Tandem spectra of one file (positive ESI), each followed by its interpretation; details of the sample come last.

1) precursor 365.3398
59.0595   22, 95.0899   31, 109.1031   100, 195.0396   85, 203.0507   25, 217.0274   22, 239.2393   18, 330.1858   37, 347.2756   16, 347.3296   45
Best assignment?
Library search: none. Formula: undetermined. Neutral losses: H2O to 347.3296. By mass alone: 59.0595 C2H7N2+. It comes off at 3.7 min.

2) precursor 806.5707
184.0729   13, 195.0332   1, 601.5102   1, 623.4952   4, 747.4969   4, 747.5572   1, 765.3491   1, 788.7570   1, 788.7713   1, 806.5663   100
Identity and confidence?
A weak lead: PC 38:6, C46H80NO8P, [M+H]+. A better scan would help confirm this. Confidence 0.51. It comes off at 9.1 min.
Assigned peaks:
  806.5663 = C46H81NO8P+ (precursor)
  747.4969 = C43H72O8P+
  184.0729 = C5H15NO4P+

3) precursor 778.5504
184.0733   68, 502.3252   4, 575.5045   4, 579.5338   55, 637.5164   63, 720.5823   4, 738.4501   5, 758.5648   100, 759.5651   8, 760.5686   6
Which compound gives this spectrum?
Ion formula probably C43H82KNO6P+. This ion alone may not settle the call. It comes off at 6.5 min.

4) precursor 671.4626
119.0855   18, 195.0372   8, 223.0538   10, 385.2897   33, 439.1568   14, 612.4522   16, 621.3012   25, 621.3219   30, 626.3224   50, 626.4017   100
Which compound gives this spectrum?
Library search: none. Formula: undetermined. By mass alone: 119.0855 C9H11+. It comes off at 4.8 min.

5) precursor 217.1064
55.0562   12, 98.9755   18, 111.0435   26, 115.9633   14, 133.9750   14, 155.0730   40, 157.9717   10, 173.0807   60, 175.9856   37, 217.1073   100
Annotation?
Ion formula probably C10H17O5+. This spectrum alone may not be enough to confirm it. It comes off at 9.8 min.

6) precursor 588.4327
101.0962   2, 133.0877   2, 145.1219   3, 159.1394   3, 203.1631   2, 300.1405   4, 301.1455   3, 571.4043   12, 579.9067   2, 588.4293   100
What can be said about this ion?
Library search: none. Formula: undetermined. It comes off at 0.6 min.

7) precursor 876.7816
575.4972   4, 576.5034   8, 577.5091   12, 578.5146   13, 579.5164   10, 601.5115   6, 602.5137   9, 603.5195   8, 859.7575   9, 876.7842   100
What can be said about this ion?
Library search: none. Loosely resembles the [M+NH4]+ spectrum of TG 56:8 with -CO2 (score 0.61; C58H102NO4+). Formula: undetermined. Neutral losses: NH3 to 859.7575. It comes off at 10.3 min.

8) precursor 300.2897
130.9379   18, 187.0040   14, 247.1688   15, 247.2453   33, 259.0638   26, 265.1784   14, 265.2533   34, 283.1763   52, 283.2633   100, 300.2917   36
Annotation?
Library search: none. Formula: undetermined. Neutral losses: NH3 to 283.2633, H2O + NH3 to 265.2533. It comes off at 3.5 min.

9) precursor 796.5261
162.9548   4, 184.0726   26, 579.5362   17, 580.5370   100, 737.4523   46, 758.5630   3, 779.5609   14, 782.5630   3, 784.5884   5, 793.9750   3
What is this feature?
Likely the lipid PC 34:2 (C42H80NO8P, [M+K]+). This ion alone may not settle the call. Confidence 0.77. It comes off at 6.4 min.
Assigned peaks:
  737.4523 = C39H71KO8P+
  162.9548 = C2H5KO4P+

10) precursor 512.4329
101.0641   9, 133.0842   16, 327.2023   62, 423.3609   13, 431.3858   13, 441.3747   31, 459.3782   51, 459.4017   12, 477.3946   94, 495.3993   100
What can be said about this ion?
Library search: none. Formula: undetermined. Neutral losses: H2O + NH3 to 477.3946. It comes off at 1.6 min.

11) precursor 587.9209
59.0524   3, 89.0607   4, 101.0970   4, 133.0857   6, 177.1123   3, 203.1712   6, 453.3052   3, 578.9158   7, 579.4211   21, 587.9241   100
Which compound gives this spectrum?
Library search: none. Formula: undetermined. By mass alone: 101.0970 C6H13O+, 89.0607 C4H9O2+. It comes off at 0.9 min.

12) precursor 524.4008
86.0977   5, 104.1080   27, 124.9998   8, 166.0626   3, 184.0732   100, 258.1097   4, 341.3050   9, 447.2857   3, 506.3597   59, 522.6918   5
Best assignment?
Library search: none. Formula: undetermined. By mass alone: 104.1080 C5H14NO+, 86.0977 C5H12N+. It comes off at 2.5 min.

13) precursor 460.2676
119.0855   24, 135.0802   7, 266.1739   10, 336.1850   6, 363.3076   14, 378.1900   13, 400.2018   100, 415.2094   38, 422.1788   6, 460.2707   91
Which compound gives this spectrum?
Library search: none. Formula: undetermined. Neutral losses: C2H7N to 415.2094. By mass alone: 119.0855 C9H11+. It comes off at 16.9 min.

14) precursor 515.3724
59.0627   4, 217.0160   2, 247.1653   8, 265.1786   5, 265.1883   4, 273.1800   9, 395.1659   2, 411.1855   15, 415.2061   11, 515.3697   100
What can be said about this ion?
Ion formula probably C30H52NaO5+. A better scan would help confirm this. It comes off at 2.3 min.

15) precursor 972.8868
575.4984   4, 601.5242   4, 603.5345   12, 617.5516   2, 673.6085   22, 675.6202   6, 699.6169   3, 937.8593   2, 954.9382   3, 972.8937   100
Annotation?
Ion formula probably C62H118NO6+. It comes off at 11.2 min.

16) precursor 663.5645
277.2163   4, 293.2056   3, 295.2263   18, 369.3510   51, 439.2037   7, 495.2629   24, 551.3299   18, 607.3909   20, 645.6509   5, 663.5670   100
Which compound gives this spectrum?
Likely formula C45H74O3 ([M+H]+, ion C45H75O3+). It comes off at 9.5 min.

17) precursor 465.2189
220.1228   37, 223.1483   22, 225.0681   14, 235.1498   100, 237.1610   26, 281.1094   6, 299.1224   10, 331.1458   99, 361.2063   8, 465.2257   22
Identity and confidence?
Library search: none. Ranked ion formulas (unconfirmed): C27H33N2O3S+ (93% of fragment height). It comes off at 2.5 min.

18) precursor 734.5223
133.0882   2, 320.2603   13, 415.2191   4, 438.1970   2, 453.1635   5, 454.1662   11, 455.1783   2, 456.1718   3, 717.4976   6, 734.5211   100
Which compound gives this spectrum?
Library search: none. Formula: undetermined. Neutral losses: NH3 to 717.4976. It comes off at 0.6 min.

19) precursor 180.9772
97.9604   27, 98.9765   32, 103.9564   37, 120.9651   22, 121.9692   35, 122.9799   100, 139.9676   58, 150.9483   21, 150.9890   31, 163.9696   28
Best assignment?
Reads as inorganic or metal-containing ion. Confidence 0.80. It comes off at 11.2 min.

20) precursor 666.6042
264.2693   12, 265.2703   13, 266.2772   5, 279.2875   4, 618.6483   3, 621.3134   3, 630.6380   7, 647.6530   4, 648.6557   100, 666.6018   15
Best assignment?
Ion formula probably C41H80NO5+. This ion alone may not settle the call. Much of the strong signal is not assigned to this ion. It comes off at 9.2 min.

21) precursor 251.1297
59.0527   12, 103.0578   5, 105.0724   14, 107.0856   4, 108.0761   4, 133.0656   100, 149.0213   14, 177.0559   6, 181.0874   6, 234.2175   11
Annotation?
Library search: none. Ranked ion formulas (unconfirmed): C11H23O4S+ (54% of fragment height). Neutral losses: C6H10O4 to 105.0724. It comes off at 1.0 min.

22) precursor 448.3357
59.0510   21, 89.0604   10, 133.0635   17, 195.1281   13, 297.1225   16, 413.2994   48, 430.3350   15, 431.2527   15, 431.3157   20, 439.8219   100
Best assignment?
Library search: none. Formula: undetermined. Neutral losses: H2O + NH3 to 413.2994. By mass alone: 89.0604 C4H9O2+. It comes off at 1.1 min.

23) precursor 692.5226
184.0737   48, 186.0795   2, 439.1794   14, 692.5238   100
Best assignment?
Likely the lipid PC 29:0 (C37H74NO8P, [M+H]+). Confidence 0.83. It comes off at 5.7 min.
Assigned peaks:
  692.5238 = C37H75NO8P+ (precursor)
  184.0737 = C5H15NO4P+

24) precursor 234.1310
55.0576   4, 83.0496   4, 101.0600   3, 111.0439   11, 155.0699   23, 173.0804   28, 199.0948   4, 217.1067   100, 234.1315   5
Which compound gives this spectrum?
[M+NH4]+ of C10H16O5; probably Lactone G (AA-DEG), O=C1CCCCC(=O)OCCOCCO1 or a near isomer. Confidence 0.83. It comes off at 11.3 min.
Chance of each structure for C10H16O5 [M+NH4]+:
  0.43 Lactone G (AA-DEG), O=C1CCCCC(=O)OCCOCCO1
  0.57 not listed
Assigned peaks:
  234.1315 = C10H20NO5+ (precursor)
  217.1067 = C10H17O5+
  173.0804 = C8H13O4+
  155.0699 = C8H11O3+
  111.0439 = C6H7O2+
  83.0496 = C5H7O+

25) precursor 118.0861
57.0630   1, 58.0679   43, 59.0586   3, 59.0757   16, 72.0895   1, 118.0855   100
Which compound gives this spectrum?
Ion formula C5H12NO2+; adduct and structure open. It comes off at 3.6 min.

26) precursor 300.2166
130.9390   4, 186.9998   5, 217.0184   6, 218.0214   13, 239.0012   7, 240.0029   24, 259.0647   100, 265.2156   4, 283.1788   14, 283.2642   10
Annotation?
Ion formula probably C16H30NO4+. Much of the strong signal is not assigned to this ion. It comes off at 14.0 min.

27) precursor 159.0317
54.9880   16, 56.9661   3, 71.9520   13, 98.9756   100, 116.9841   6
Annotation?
Reads as inorganic or metal-containing ion. Confidence 0.80. It comes off at 4.1 min.

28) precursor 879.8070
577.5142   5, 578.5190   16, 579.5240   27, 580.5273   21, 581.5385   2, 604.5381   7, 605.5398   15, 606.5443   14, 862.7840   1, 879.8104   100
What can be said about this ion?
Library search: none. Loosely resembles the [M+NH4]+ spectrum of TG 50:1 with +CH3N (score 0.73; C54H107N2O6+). Formula: undetermined. It comes off at 10.7 min.

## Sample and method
Sample origin: Homo sapiens
Time: 3 months
Method: positive mode
Material: serum
Clinical group: stopped therapy within 6 months due to arthralgia
Treatment: aromatase inhibitor therapy
Dataset: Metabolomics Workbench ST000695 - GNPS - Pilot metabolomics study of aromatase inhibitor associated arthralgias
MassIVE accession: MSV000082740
